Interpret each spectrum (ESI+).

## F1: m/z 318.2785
top (>50%): 318.2795 [precursor]
high (15-50%): 91.0544 [C7H7+], 226.2167 [C14H28NO+ loss of C7H8]
mid (4-15%): 85.1013 [C6H13+], 113.0962 [C7H13O+], 183.1746 [C12H23O+]
low (<4%): 85.1058, 95.0857 [C7H11+], 109.1012, 216.0512, 219.1753, 237.1857, 301.1591, 315.9352
Best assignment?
C21H36NO+; most likely C21H36NO as [M]+. No structure assigned. Class: Benzene and substituted derivatives. (p = 0.87). Elutes at 4.1 min.
Chance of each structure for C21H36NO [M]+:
CCCCCCC(=O)CCCCC[N+](C)(C)Cc1ccccc1 (in silico) 18%
something else 82%

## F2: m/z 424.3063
top (>50%): 353.2478 [C24H33O2+ loss of H9NO3], 371.2585 [C24H35O3+ loss of 2 H2O + NH3]
mid (4-15%): 90.9768, 101.0598 [C5H9O2+], 220.9350, 245.1540, 335.2375 [C24H31O+ loss of H11NO4], 389.2685 [C24H37O4+ loss of H2O + NH3], 424.3050 [precursor]
low (<4%): 145.1015, 211.1481, 227.1439, 259.1690, 317.2272
Which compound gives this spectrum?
Tentatively 3-Dehydrocholic acid, CC(CCC(=O)O)C1CCC2C3C(O)CC4CC(=O)CCC4(C)C3CC(O)C12C (C24H38O5, [M+NH4]+). Class: Steroids and steroid derivatives. (p = 0.51). Elutes at 4.2 min.
Chance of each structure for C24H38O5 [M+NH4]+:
3-Dehydrocholic acid, CC(CCC(=O)O)C1CCC2C3C(O)CC4CC(=O)CCC4(C)C3CC(O)C12C 51%
6alpha,7alpha-Dihydroxy-3-oxo-5beta-cholan-24-oic Acid, CC(CCC(=O)O)C1CCC2C3C(O)C(O)C4CC(=O)CCC4(C)C3CCC12C 6%
6beta,12alpha-Dihydroxy-3-oxo-5beta-cholan-24-oic Acid, CC(CCC(=O)O)C1CCC2C3CC(O)C4CC(=O)CCC4(C)C3CC(O)C12C 5%
CC(CCC(=O)O)C1CCC2C3CCC4CC(O)CC(=O)C4(C)C3CC(O)C12C 5%
something else 33%

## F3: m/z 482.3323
top (>50%): 75.0267 [C3H7S+]
high (15-50%): 92.0529 [C3H10NS+], 446.3096 [C27H44NO2S+ loss of 2 H2O]
mid (4-15%): 95.0860 [C7H11+], 159.1174 [C12H15+], 161.1334 [C12H17+], 337.2520 [C24H33O+], 411.2909, 428.2999 [C27H42NOS+ loss of 3 H2O], 429.3013, 434.3249, 464.3219 [C27H46NO3S+ loss of H2O]
low (<4%): 319.2437, 416.3156
Which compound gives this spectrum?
Tentatively CSCCNC(=O)CCC(C)C1CCC2C3C(O)C(O)C4CC(O)CCC4(C)C3CCC12C (C27H47NO4S, [M+H]+). (p = 0.56). Elutes at 4.3 min.
Chance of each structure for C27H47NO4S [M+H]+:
CSCCNC(=O)CCC(C)C1CCC2C3C(O)C(O)C4CC(O)CCC4(C)C3CCC12C 56%
CSCCNC(=O)CCC(C)C1CCC2C3C(O)CC4CC(O)CCC4(C)C3CC(O)C12C 17%
something else 27%

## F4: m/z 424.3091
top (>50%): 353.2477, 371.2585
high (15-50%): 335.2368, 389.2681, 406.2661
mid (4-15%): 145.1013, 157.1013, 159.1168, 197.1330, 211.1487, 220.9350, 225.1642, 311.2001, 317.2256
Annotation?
Low-mass fragments fit 159.1168 C12H15+, 157.1013 C12H13+, 145.1013 C11H13+. Formula: undetermined. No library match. Elutes at 4.3 min.

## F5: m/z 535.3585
top (>50%): 307.2108 [C14H28N4NaO2+], 535.3582 [precursor]
mid (4-15%): 333.1890, 393.2475 [C18H34N4NaO4+], 449.3217 [C21H42N6NaO3+ loss of C4H6O2], 489.2220
Identity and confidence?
C25H48N6NaO5+; most likely C25H48N6O5 as [M+Na]+. No structure assigned. (p = 0.74). Elutes at 4.3 min.
Chance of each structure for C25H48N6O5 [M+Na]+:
CC(C)OC(=O)NCCCCCCNC(=O)NCCCCCCNC(=O)NCCCCCCN=C=O (in silico) 14%
something else 86%

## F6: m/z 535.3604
top (>50%): 535.3582 [precursor]
high (15-50%): 307.2110 [C14H28N4NaO2+]
mid (4-15%): 333.1901 [C15H26N4NaO3+], 449.3217 [C21H42N6NaO3+ loss of C4H6O2]
low (<4%): 139.1213, 180.0577, 225.8590, 281.2329, 367.2668, 393.2477 [C18H34N4NaO4+], 421.1755, 426.1535, 475.3017 [C22H40N6NaO4+ loss of C3H8O]
Which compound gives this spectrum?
C25H48N6NaO5+; most likely C25H48N6O5 as [M+Na]+. No structure assigned. (p = 0.74). Elutes at 4.5 min.
Chance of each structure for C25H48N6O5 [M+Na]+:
CC(C)OC(=O)NCCCCCCNC(=O)NCCCCCCNC(=O)NCCCCCCN=C=O (in silico) 14%
something else 86%

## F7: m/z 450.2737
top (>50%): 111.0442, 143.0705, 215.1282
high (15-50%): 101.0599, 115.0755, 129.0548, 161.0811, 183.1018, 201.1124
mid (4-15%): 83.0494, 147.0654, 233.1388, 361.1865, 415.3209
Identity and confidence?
Low-mass fragments fit 161.0811 C7H13O4+, 143.0705 C7H11O3+, 129.0548 C6H9O3+, 115.0755 C6H11O2+, 111.0442 C6H7O2+, 101.0599 C5H9O2+, 83.0494 C5H7O+. Formula: undetermined. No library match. Elutes at 4.5 min.

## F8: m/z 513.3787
top (>50%): 143.1181 [C7H15N2O+]
high (15-50%): 203.1758 [C10H23N2O2+], 285.2289 [C14H29N4O2+], 311.2083 [C15H27N4O3+]
mid (4-15%): 90.9768, 100.1122 [C6H14N+], 117.1389 [C6H17N2+], 220.9352, 345.2863 [C17H37N4O3+], 371.2665 [C18H35N4O4+], 453.3189 [C22H41N6O4+ loss of C3H8O], 513.3767 [precursor]
low (<4%): 126.0915, 315.0663
Identity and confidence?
Ion formula probably C25H49N6O5+. This ion alone may not settle the call. (p = 0.67). Elutes at 4.5 min.

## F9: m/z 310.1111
top (>50%): 156.9956 [C6H5O3S+], 293.0845 [C15H17O4S+ loss of NH3]
high (15-50%): 251.0375 [C12H11O4S+ loss of C3H9N]
mid (4-15%): 109.0285 [C6H5O2+], 121.0398
low (<4%): 111.0442, 199.0426
What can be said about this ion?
Tentatively 4-((4-Isopropoxyphenyl)sulfonyl)phenol, CC(C)Oc1ccc(S(=O)(=O)c2ccc(O)cc2)cc1 (C15H16O4S, [M+NH4]+). Class: Benzene and substituted derivatives. (p = 0.60). Elutes at 4.5 min.
Chance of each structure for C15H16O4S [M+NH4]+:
4-((4-Isopropoxyphenyl)sulfonyl)phenol, CC(C)Oc1ccc(S(=O)(=O)c2ccc(O)cc2)cc1 60%
something else 40%

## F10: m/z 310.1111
top (>50%): 293.0846 [C15H17O4S+ loss of NH3]
high (15-50%): 156.9956 [C6H5O3S+], 251.0375 [C12H11O4S+ loss of C3H9N]
mid (4-15%): 109.0285 [C6H5O2+], 121.0397
low (<4%): 199.0421
Which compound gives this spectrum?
Tentatively 4-((4-Isopropoxyphenyl)sulfonyl)phenol, CC(C)Oc1ccc(S(=O)(=O)c2ccc(O)cc2)cc1 (C15H16O4S, [M+NH4]+). (p = 0.60). Elutes at 4.6 min.
Chance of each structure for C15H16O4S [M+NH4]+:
4-((4-Isopropoxyphenyl)sulfonyl)phenol, CC(C)Oc1ccc(S(=O)(=O)c2ccc(O)cc2)cc1 60%
something else 40%

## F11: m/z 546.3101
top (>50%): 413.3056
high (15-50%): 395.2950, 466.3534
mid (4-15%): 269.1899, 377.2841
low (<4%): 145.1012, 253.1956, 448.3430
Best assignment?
Ion formula probably C27H48NO8S+. Elutes at 4.6 min.

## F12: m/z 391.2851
top (>50%): 149.0235 [C8H5O3+]
high (15-50%): 327.2685 [C23H35O+ loss of CH2O2 + H2O]
mid (4-15%): 121.1013 [C9H13+], 147.1170 [C11H15+], 159.1170 [C12H15+], 167.0338 [C8H7O4+], 215.1801 [C16H23+], 309.2585 [C23H33+ loss of CH6O4], 337.2534 [C24H33O+ loss of 3 H2O], 355.2634 [C24H35O2+ loss of 2 H2O], 373.2748 [C24H37O3+ loss of H2O]
low (<4%): 161.1329, 201.1641, 213.1647
Best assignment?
[M+H]+ of C24H38O4; probably 12-Ketolithocholic acid, CC(CCC(=O)O)C1CCC2C3CCC4CC(O)CCC4(C)C3CC(=O)C12C or a near isomer. (p = 0.83). Elutes at 4.7 min.
Chance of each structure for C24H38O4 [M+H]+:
12-Ketolithocholic acid, CC(CCC(=O)O)C1CCC2C3CCC4CC(O)CCC4(C)C3CC(=O)C12C 40%
7beta-Hydroxy-12-oxo-5beta-cholan-24-oic Acid, CC(CCC(=O)O)C1CCC2C3C(O)CC4CCCCC4(C)C3CC(=O)C12C 9%
CC12CCC3C(CCC4CC(OC=O)CCC43C)C1CCC2CCCC(=O)O 5%
something else 46%

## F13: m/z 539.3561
top (>50%): 453.3188 [C22H41N6O4+ loss of C4H6O2], 479.2983 [C23H39N6O5+ loss of C3H8O]
high (15-50%): 130.0248 [C3H4N3O3+], 436.2918 [C22H38N5O4+], 539.3558 [precursor]
mid (4-15%): 212.1031 [C9H14N3O3+], 255.1090 [C10H15N4O4+], 337.1866 [C16H25N4O4+]
low (<4%): 81.0702, 83.0858, 229.1301
What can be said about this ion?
Ion formula probably C26H47N6O6+. (p = 0.50). Elutes at 5.0 min.

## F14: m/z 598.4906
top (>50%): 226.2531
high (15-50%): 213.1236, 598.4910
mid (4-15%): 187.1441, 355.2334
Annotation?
Formula: undetermined. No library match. Elutes at 5.0 min.

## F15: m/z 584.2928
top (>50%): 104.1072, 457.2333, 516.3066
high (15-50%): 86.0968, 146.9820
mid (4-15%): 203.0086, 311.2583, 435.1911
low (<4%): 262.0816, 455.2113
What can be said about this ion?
Low-mass fragments fit 104.1072 C5H14NO+, 86.0968 C5H12N+. Often a marker: 104.1072 (choline), 86.0968 (leucine or isoleucine immonium); isomers are possible. Formula: undetermined. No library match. Elutes at 5.3 min.

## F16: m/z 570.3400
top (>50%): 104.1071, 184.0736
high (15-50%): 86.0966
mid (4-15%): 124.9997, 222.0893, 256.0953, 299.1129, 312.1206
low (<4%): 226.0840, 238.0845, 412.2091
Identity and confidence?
Low-mass fragments fit 104.1071 C5H14NO+, 86.0966 C5H12N+. Often a marker: 104.1071 (choline); isomers are possible. Ranked ion formulas (unconfirmed): C26H53NO10P+ (score 0.49, explains 98%); C31H49NNaO7+ (score 0.22, explains 98%). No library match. Elutes at 5.6 min.

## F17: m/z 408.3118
top (>50%): 355.2638 [C24H35O2+ loss of 2 H2O + NH3]
high (15-50%): 337.2529 [C24H33O+ loss of H9NO3], 373.2745 [C24H37O3+ loss of H2O + NH3]
mid (4-15%): 159.1178 [C12H15+], 213.1643 [C16H21+], 319.2425 [C24H31+ loss of H11NO4], 408.3103 [precursor]
low (<4%): 95.0855, 121.1018, 133.1018, 227.1807, 241.1598, 285.2225, 313.2190
What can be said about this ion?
[M+NH4]+ of C24H38O4; probably 7alpha-hydroxy-3-oxo-5beta-cholan-24-oate, CC(CCC(=O)O)C1CCC2C3C(O)CC4CC(=O)CCC4(C)C3CCC12C or a near isomer. (p = 0.83). Elutes at 5.6 min.
Chance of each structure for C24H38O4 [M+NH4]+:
12alpha-hydroxy-3-oxo-5beta-cholan-24-oate, CC(CCC(=O)O)C1CCC2C3CCC4CC(=O)CCC4(C)C3CC(O)C12C 28%
7alpha-hydroxy-3-oxo-5beta-cholan-24-oate, CC(CCC(=O)O)C1CCC2C3C(O)CC4CC(=O)CCC4(C)C3CCC12C 21%
CC(CCC(=O)O)C1CCC2C3CC(=O)C4CC(O)CCC4(C)C3CCC12C 3%
something else 48%

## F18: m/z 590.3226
top (>50%): 104.1071 [C5H14NO+], 531.2485 [C27H41NaO7P+ loss of C3H9N]
high (15-50%): 86.0966 [C5H12N+]
mid (4-15%): 146.9819 [C2H5NaO4P+], 590.3256 [precursor]
low (<4%): 119.0859, 407.2557
What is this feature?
A weak lead: LPC 22:6, C30H50NO7P, [M+Na]+. (p = 0.68). Elutes at 5.6 min.

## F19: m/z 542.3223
top (>50%): 104.1071 [C5H14NO+], 483.2487 [C23H41NaO7P+ loss of C3H9N]
high (15-50%): 86.0967 [C5H12N+], 146.9821 [C2H5NaO4P+], 542.3224 [precursor]
mid (4-15%): 337.2743 [C21H37O3+]
low (<4%): 81.0699, 95.0860
What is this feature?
C26H50NNaO7P+; most likely C26H50NO7P as [M+Na]+. No structure assigned. Class: Glycerophospholipids. (p = 0.94). Elutes at 5.8 min.

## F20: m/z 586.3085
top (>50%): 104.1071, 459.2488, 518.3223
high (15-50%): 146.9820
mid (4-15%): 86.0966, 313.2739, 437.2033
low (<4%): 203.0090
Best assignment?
Low-mass fragments fit 104.1071 C5H14NO+, 86.0966 C5H12N+. Often a marker: 104.1071 (choline); isomers are possible. Formula: undetermined. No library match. Elutes at 5.9 min.

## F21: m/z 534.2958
top (>50%): 104.1071 [C5H14NO+]
high (15-50%): 475.2231 [C21H41KO7P+ loss of C3H9N]
mid (4-15%): 86.0967 [C5H12N+], 534.2953 [precursor]
low (<4%): 143.1180, 184.0735
What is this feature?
Likely the lipid LPC 16:0 (C24H50NO7P, [M+K]+). (p = 0.82). Elutes at 5.9 min.

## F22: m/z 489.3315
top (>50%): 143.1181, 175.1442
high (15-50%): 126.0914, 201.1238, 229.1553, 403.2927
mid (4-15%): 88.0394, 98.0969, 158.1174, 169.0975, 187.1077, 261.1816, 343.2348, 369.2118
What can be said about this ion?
Low-mass fragments fit 169.0975 C8H13N2O2+, 143.1181 C7H15N2O+, 126.0914 C7H12NO+, 98.0969 C6H12N+, 88.0394 C3H6NO2+. Ranked ion formulas (unconfirmed): C28H45N2O5+ (score 0.20, explains 84%). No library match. Elutes at 5.9 min.

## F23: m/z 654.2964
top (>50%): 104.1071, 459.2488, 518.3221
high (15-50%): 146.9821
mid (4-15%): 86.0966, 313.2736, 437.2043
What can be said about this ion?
Low-mass fragments fit 104.1071 C5H14NO+, 86.0966 C5H12N+. Often a marker: 104.1071 (choline); isomers are possible. Formula: undetermined. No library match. Elutes at 5.9 min.

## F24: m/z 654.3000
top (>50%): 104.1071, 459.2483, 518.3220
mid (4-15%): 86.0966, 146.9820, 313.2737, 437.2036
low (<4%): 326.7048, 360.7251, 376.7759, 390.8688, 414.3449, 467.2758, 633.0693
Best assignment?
Low-mass fragments fit 104.1071 C5H14NO+, 86.0966 C5H12N+. Often a marker: 104.1071 (choline); isomers are possible. Formula: undetermined. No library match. Elutes at 6.0 min.

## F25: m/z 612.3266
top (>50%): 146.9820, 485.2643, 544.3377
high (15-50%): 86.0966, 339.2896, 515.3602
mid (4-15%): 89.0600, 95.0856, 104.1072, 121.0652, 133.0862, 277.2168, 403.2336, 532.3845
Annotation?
Low-mass fragments fit 133.0862 C6H13O3+, 121.0652 C8H9O+, 104.1072 C5H14NO+, 95.0856 C7H11+, 89.0600 C4H9O2+, 86.0966 C5H12N+. Often a marker: 86.0966 (leucine or isoleucine immonium); isomers are possible. Formula: undetermined. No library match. Elutes at 6.0 min.

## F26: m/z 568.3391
top (>50%): 104.1071 [C5H14NO+]
high (15-50%): 86.0968 [C5H12N+], 146.9818 [C2H5NaO4P+], 509.2642 [C25H43NaO7P+ loss of C3H9N], 568.3395 [precursor]
mid (4-15%): 89.0598, 133.0864, 184.0743, 363.2903 [C23H39O3+]
low (<4%): 93.0703, 166.9380, 187.1896, 359.2085, 471.3356
Annotation?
C28H52NNaO7P+; most likely C28H52NO7P as [M+Na]+. No structure assigned. (p = 0.92). Elutes at 6.0 min.

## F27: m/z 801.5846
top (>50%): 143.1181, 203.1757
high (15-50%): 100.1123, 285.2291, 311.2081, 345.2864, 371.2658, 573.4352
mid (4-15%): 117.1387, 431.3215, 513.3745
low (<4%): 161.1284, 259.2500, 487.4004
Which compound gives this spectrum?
Low-mass fragments fit 143.1181 C7H15N2O+, 117.1387 C6H17N2+, 100.1123 C6H14N+. Formula: undetermined. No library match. Elutes at 6.1 min.

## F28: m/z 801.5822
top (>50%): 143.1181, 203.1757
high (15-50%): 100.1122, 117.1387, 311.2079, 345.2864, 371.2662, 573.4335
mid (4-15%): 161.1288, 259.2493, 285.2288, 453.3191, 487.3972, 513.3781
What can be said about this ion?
Low-mass fragments fit 143.1181 C7H15N2O+, 117.1387 C6H17N2+, 100.1122 C6H14N+. Formula: undetermined. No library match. Elutes at 6.1 min.

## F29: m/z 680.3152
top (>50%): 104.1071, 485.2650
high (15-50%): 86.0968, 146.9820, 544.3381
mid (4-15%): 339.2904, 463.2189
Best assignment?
Low-mass fragments fit 104.1071 C5H14NO+, 86.0968 C5H12N+. Often a marker: 104.1071 (choline), 86.0968 (leucine or isoleucine immonium); isomers are possible. Formula: undetermined. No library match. Elutes at 6.1 min.

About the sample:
Species: Mus musculus
Mass spectrometer: Q Exactive
Study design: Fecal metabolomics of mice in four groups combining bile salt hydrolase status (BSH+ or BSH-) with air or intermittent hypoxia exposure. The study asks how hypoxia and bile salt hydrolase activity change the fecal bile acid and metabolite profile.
Material: feces
Project: IHCair BSH mouse fecal QE
